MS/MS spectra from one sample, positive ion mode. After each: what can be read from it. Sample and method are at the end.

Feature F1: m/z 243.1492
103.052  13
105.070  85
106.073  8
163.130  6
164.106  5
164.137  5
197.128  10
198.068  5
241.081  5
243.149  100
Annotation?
Likely formula C15H18N2O ([M+H]+, ion C15H19N2O+). A better scan would help confirm this. (p = 0.76). RT 2.8 min.
Assigned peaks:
  105.070: C8H9+
  164.106: C10H14NO+ (loss of C5H5N)
  243.149: C15H19N2O+ (precursor)

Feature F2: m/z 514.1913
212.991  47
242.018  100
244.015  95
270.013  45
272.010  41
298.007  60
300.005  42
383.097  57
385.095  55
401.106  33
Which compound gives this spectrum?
Likely formula C23H36BrN3O5 ([M+H]+, ion C23H37BrN3O5+). (p = 0.79). RT 2.9 min.
Assigned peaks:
  212.991: C9H10BrO+
  242.018: C10H13BrNO+
  298.007: C12H13BrNO3+
  383.097: C17H24BrN2O3+
  401.106: C17H26BrN2O4+

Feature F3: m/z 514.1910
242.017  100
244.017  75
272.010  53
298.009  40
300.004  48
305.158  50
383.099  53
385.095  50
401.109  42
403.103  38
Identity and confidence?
Likely formula C23H36BrN3O5 ([M+H]+, ion C23H37BrN3O5+). (p = 0.77). RT 3.0 min.
Assigned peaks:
  242.017: C10H13BrNO+
  244.017: C6H15BrNO4+
  298.009: C12H13BrNO3+
  305.158: C14H30BrN2+
  403.103: C20H24BrN2O2+

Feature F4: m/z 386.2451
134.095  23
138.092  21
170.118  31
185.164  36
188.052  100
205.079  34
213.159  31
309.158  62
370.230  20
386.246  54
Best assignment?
Low-mass fragments fit 170.118 C9H16NO2+, 138.092 C8H12NO+. RT 3.0 min.

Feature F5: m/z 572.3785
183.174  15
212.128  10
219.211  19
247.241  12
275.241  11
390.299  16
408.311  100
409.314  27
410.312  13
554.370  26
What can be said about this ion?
Unassigned. RT 3.9 min.

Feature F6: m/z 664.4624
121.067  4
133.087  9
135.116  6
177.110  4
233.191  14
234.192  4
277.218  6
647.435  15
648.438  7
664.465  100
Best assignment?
Tentatively Oxtoxynol-10, CC(C)(C)CC(C)(C)c1ccc(OCCOCCOCCOCCOCCOCCOCCOCCOCCOCCO)cc1 (C34H62O11, [M+NH4]+). (p = 0.58). RT 5.4 min.
Candidates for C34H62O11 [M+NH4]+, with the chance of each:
  Oxtoxynol-10, CC(C)(C)CC(C)(C)c1ccc(OCCOCCOCCOCCOCCOCCOCCOCCOCCOCCO)cc1: 0.58
  CCCCCCCCc1ccc(OCCOCCOCCOCCOCCOCCOCCOCCOCCOCCO)cc1: 0.10
  CCCCCC(C)(C)c1ccc(OCCOCCOCCOCCOCCOCCOCCOCCOCCOCCO)cc1: 0.04
  not listed: 0.28
Assigned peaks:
  133.087: C6H13O3+
  135.116: C10H15+
  233.191: C16H25O+
  277.218: C18H29O2+
  647.435: C34H63O11+ (loss of NH3)
  664.465: C34H66NO11+ (precursor)

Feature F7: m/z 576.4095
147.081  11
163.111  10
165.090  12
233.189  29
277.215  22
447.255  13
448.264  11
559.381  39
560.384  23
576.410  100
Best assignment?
[M+NH4]+ of C30H54O9, probably Anapoe-X-114, CC(C)(C)CC(C)(C)c1ccc(OCCOCCOCCOCCOCCOCCOCCOCCO)cc1. Likely class: Benzene and substituted derivatives. (p = 0.72). RT 5.4 min.
Candidates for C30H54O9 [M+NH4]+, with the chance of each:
  Anapoe-X-114, CC(C)(C)CC(C)(C)c1ccc(OCCOCCOCCOCCOCCOCCOCCOCCO)cc1: 0.72
  CCCCCCCCc1ccc(OCCOCCOCCOCCOCCOCCOCCOCCO)cc1: 0.04
  not listed: 0.24
Assigned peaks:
  147.081: C10H11O+
  163.111: C11H15O+
  165.090: C10H13O2+
  233.189: C16H25O+ (piece *CCOc1ccc(C(C)(C)CC(C)(C)C)cc1)
  277.215: C18H29O2+ (piece *CCOCCOc1ccc(C(C)(C)CC(C)(C)C)cc1)
  559.381: C30H55O9+ (loss of NH3)
  576.410: C30H58NO9+ (precursor)

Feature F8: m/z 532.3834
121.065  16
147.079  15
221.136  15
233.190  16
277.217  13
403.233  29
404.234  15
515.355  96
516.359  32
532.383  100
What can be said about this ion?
Tentative composition C28H54NO8+. This ion alone may not settle the call. (p = 0.59). RT 5.4 min.
Assigned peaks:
  121.065: C8H9O+
  233.190: C16H25O+
  277.217: C18H29O2+
  403.233: C20H35O8+
  515.355: C28H51O8+ (loss of NH3)
  532.383: C28H54NO8+ (precursor)

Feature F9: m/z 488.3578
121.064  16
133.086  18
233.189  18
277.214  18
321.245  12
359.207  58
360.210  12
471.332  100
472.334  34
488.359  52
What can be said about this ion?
[M+NH4]+ of C26H46O7, probably CC(C)(C)CC(C)(C)c1ccc(OCCOCCOCCOCCOCCOCCO)cc1. Likely class: Benzene and substituted derivatives. (p = 0.75). RT 5.5 min.
Candidates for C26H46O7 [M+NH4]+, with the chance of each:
  CC(C)(C)CC(C)(C)c1ccc(OCCOCCOCCOCCOCCOCCO)cc1: 0.75
  not listed: 0.25
Assigned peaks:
  121.064: C8H9O+
  233.189: C16H25O+ (piece *CCOc1ccc(C(C)(C)CC(C)(C)C)cc1)
  359.207: C18H31O7+ (piece *c1ccc(OCCOCCOCCOCCOCCOCCO)cc1)
  471.332: C26H47O7+ (loss of NH3)
  488.359: C26H50NO7+ (precursor)

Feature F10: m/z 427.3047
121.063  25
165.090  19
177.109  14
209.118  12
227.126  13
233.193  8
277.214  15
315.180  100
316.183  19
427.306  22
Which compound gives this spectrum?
Tentatively CC(C)(C)CC(C)(C)c1ccc(OCCOCCOCCOCCOCCO)cc1 (C24H42O6, [M+H]+). A better scan would help confirm this. (p = 0.53). RT 5.5 min.
Candidates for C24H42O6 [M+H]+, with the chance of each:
  CC(C)(C)CC(C)(C)c1ccc(OCCOCCOCCOCCOCCO)cc1: 0.53
  CCCCCC(C)(C)c1ccc(OCCOCCOCCOCCOCCO)cc1: 0.03
  not listed: 0.44
Assigned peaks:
  165.090: C10H13O2+
  209.118: C12H17O3+
  277.214: C18H29O2+
  315.180: C16H27O6+
  427.306: C24H43O6+ (precursor)

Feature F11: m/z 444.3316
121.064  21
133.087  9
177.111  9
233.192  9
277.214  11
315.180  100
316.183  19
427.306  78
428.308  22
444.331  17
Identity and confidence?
[M+NH4]+ of C24H42O6, probably CC(C)(C)CC(C)(C)c1ccc(OCCOCCOCCOCCOCCO)cc1. Likely class: Benzene and substituted derivatives. (p = 0.74). RT 5.5 min.
Candidates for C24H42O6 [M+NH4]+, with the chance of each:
  CC(C)(C)CC(C)(C)c1ccc(OCCOCCOCCOCCOCCO)cc1: 0.74
  CCCCCC(C)(C)c1ccc(OCCOCCOCCOCCOCCO)cc1: 0.05
  not listed: 0.21
Assigned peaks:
  121.064: C8H9O+
  315.180: C16H27O6+ (piece *c1ccc(OCCOCCOCCOCCOCCO)cc1)
  427.306: C24H43O6+ (loss of NH3)
  444.331: C24H46NO6+ (precursor)

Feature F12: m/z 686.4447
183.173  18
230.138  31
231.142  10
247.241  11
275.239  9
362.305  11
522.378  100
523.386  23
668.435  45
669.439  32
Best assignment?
Neutral losses: H2O to 668.435. RT 5.9 min.

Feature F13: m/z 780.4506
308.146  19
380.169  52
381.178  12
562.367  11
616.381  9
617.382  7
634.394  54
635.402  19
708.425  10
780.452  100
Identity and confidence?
Tentative composition C39H67NNaO13+. A better scan would help confirm this. (p = 0.80). RT 6.3 min.
Candidates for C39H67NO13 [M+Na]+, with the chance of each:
  CCCNC(=O)OCC1(O)OC(C2CC(C)C(C3(CO)CCC(C4(C)CCC5(CC(O)C(C)C(C(C)C(OC)C(C)C(=O)O)O5)O4)O3)O2)C(C)CC1C: 0.06
  CCC1CC(C)C(=O)C=CC(CO)=CC(COC2OC(C)C(O)C(OC)C2OC)C(CC)OC(=O)CC(O)C(C)C1OC1OC(C)CC(N(C)C)C1O: 0.04
  not listed: 0.90
Assigned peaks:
  308.146: C14H23NNaO5+
  616.381: C33H55NNaO8+
  708.425: C36H63NNaO11+ (loss of C3H4O2)
  780.452: C39H67NNaO13+ (precursor)

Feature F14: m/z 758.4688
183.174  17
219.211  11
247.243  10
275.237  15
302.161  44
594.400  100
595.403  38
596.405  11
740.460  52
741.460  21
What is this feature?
Tentative composition C39H68NO13+. This ion alone may not settle the call. (p = 0.58). RT 6.4 min.
Assigned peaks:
  183.174: C12H23O+
  219.211: C16H27+
  247.243: C18H31+
  275.237: C19H31O+
  302.161: C14H24NO6+
  594.400: C33H56NO8+
  740.460: C39H66NO12+ (loss of H2O)

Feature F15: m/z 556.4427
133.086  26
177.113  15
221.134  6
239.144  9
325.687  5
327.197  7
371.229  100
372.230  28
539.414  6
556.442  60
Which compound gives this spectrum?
Tentatively Octaethylene glycol monododecyl ether, CCCCCCCCCCCCOCCOCCOCCOCCOCCOCCOCCOCCO or a related isomer (C28H58O9, [M+NH4]+). (p = 0.69). RT 6.4 min.
Candidates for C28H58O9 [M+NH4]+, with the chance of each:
  Octaethylene glycol monododecyl ether, CCCCCCCCCCCCOCCOCCOCCOCCOCCOCCOCCOCCO: 0.69
  not listed: 0.31
Assigned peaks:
  133.086: C6H13O3+
  177.113: C8H17O4+
  221.134: C17H17+
  239.144: C17H19O+
  371.229: C16H35O9+
  539.414: C28H59O9+ (loss of NH3)
  556.442: C28H62NO9+ (precursor)

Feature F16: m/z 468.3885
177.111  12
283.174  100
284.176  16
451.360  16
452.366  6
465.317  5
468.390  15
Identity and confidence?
Likely formula C24H50O7 ([M+NH4]+, ion C24H54NO7+). Likely class: Organooxygen compounds. A better scan would help confirm this. (p = 0.90). RT 6.4 min.
Candidates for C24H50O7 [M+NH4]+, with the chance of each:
  Hexaethylene glycol monododecyl ether, CCCCCCCCCCCCOCCOCCOCCOCCOCCOCCO: 0.41
  CCCCCCCCCCC(C)OCCOCCOCCOCCOCCOCCO (in silico): 0.04
  CCCCCCCC(CCCC)OCCOCCOCCOCCOCCOCCO: 0.03
  not listed: 0.52
Assigned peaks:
  283.174: C12H27O7+
  451.360: C24H51O7+ (loss of NH3)
  468.390: C24H54NO7+ (precursor)

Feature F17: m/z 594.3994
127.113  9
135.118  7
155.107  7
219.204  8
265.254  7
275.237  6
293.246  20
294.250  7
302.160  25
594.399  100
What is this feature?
Tentative composition C33H56NO8+. A better scan would help confirm this. (p = 0.80). RT 6.9 min.
Assigned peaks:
  155.107: C9H15O2+
  275.237: C19H31O+
  293.246: C19H33O2+
  302.160: C14H24NO6+
  594.399: C33H56NO8+ (precursor)

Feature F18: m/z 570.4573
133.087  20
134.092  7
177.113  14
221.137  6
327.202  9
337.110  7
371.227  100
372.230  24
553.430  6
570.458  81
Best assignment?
Tentative composition C29H64NO9+. (p = 0.65). RT 7.0 min.
Candidates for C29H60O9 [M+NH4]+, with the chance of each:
  CCCCCCCCCCCC(C)OCCOCCOCCOCCOCCOCCOCCOCCO: 0.26
  CCCCCCCCCCC(CC)OCCOCCOCCOCCOCCOCCOCCOCCO (in silico): 0.03
  not listed: 0.71
Assigned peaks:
  133.087: C6H13O3+
  177.113: C8H17O4+
  221.137: C10H21O5+
  327.202: C14H31O8+
  371.227: C16H35O9+
  553.430: C29H61O9+ (loss of NH3)
  570.458: C29H64NO9+ (precursor)

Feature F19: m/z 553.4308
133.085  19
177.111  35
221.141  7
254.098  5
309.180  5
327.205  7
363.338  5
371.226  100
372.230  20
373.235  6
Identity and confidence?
Tentative composition C29H61O9+. Likely class: Organooxygen compounds. (p = 0.69). RT 7.0 min.
Candidates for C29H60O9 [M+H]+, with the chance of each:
  CCCCCCCCCCCC(C)OCCOCCOCCOCCOCCOCCOCCOCCO: 0.22
  not listed: 0.78
Assigned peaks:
  133.085: C6H13O3+
  177.111: C8H17O4+
  371.226: C16H35O9+

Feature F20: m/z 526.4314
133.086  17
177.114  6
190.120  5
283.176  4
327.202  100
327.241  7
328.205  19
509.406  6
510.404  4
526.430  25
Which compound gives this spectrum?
Likely formula C27H56O8 ([M+NH4]+, ion C27H60NO8+). (p = 0.77). RT 7.0 min.
Candidates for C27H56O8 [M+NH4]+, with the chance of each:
  CCCCCCCCCCCC(C)OCCOCCOCCOCCOCCOCCOCCO (in silico): 0.07
  CCCCC(CCCC)(CCCC)OCCOCCOCCOCCOCCOCCOCCO: 0.03
  CCCCCCC(CCCCCC)OCCOCCOCCOCCOCCOCCOCCO (in silico): 0.03
  CCCCCCCCCCC(CC)OCCOCCOCCOCCOCCOCCOCCO (in silico): 0.03
  not listed: 0.84
Assigned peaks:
  283.176: C12H27O7+
  327.202: C14H31O8+
  509.406: C27H57O8+ (loss of NH3)
  526.430: C27H60NO8+ (precursor)

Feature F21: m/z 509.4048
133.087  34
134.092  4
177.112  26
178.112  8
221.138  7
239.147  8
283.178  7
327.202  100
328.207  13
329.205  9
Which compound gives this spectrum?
Likely formula C27H56O8 ([M+H]+, ion C27H57O8+). (p = 0.85). RT 7.1 min.
Candidates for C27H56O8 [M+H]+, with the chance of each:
  CCCCC(CCCC)(CCCC)OCCOCCOCCOCCOCCOCCOCCO: 0.10
  CCCCCCCCCCCC(C)OCCOCCOCCOCCOCCOCCOCCO (in silico): 0.08
  CCCCCCCC(CCCCC)OCCOCCOCCOCCOCCOCCOCCO: 0.06
  not listed: 0.76
Assigned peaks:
  327.202: C14H31O8+

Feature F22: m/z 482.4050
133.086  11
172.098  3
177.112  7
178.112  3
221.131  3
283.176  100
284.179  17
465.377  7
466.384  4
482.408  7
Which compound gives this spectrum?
Likely formula C25H52O7 ([M+NH4]+, ion C25H56NO7+). (p = 0.85). RT 7.1 min.
Candidates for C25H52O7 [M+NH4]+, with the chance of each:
  CCCCCCCCCCCCCOCCOCCOCCOCCOCCOCCO: 0.24
  CCCCCCCCCCCC(C)OCCOCCOCCOCCOCCOCCO (in silico): 0.08
  not listed: 0.68
Assigned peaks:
  283.176: C12H27O7+
  465.377: C25H53O7+ (loss of NH3)
  482.408: C25H56NO7+ (precursor)

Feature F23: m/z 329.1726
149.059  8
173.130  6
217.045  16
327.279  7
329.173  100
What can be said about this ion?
The ion is C18H26NaO4+. A better scan would help confirm this. RT 7.3 min.

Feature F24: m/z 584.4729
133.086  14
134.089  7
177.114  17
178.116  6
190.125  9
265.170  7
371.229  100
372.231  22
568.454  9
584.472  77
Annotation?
Likely formula C30H62O9 ([M+NH4]+, ion C30H66NO9+). A better scan would help confirm this. (p = 0.76). RT 7.6 min.
Candidates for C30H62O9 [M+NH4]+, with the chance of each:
  CCCCCCCCCCCCCCOCCOCCOCCOCCOCCOCCOCCOCCO: 0.31
  CCCCCCCCCCCCC(C)OCCOCCOCCOCCOCCOCCOCCOCCO (in silico): 0.03
  not listed: 0.66
Assigned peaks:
  133.086: C6H13O3+
  177.114: C11H15NO+•
  371.229: C16H35O9+
  584.472: C30H66NO9+ (precursor)

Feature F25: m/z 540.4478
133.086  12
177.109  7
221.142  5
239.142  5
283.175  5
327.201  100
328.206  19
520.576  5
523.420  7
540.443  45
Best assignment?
Likely formula C28H58O8 ([M+NH4]+, ion C28H62NO8+). (p = 0.84). RT 7.7 min.
Candidates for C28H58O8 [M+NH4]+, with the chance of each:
  CCCCCCCCCCCCCCOCCOCCOCCOCCOCCOCCOCCO: 0.26
  CCCCCCCCCCCCC(C)OCCOCCOCCOCCOCCOCCOCCO (in silico): 0.06
  not listed: 0.68
Assigned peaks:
  283.175: C12H27O7+
  327.201: C14H31O8+
  523.420: C28H59O8+ (loss of NH3)
  540.443: C28H62NO8+ (precursor)

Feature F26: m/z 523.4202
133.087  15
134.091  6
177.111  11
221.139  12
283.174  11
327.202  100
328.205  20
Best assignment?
Likely formula C28H58O8 ([M+H]+, ion C28H59O8+). Likely class: Organooxygen compounds. (p = 0.85). RT 7.7 min.
Assigned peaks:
  283.174: C12H27O7+
  327.202: C14H31O8+

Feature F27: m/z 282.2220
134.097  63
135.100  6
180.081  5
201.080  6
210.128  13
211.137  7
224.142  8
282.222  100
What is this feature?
Likely formula C20H27N ([M+H]+, ion C20H28N+). A better scan would help confirm this. (p = 0.92). RT 8.5 min.
Candidates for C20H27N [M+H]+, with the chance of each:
  N-phenyl-4-(2,4,4-trimethylpentan-2-yl)aniline, CC(C)(C)CC(C)(C)c1ccc(Nc2ccccc2)cc1: 0.29
  DBDPA, CC(C)(C)c1ccc(Nc2ccc(C(C)(C)C)cc2)cc1: 0.03
  not listed: 0.68
Assigned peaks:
  134.097: C9H12N+
  210.128: C15H16N+ (loss of C5H12)
  282.222: C20H28N+ (precursor)

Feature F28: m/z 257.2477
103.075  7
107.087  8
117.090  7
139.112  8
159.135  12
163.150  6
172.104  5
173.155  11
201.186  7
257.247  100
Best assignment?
The ion is C16H33O2+. RT 8.7 min.

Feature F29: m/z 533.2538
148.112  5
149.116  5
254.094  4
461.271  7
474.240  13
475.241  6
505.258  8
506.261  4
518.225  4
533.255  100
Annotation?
Tentative composition C33H33N4O3+. A better scan would help confirm this. (p = 0.70). RT 8.8 min.
Assigned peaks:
  148.112: C10H14N+
  461.271: C31H33N4+ (loss of C2O3)
  505.258: C32H33N4O2+ (loss of CO)
  533.255: C33H33N4O3+ (precursor)

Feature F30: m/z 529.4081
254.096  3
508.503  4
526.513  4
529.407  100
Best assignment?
The ion is C28H58NaO7+. This ion alone may not settle the call. RT 9.1 min.

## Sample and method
Source: Cyanobacteria
MS platform: maXis
Title: Cyanobacteria Plate 32 33 34
Repository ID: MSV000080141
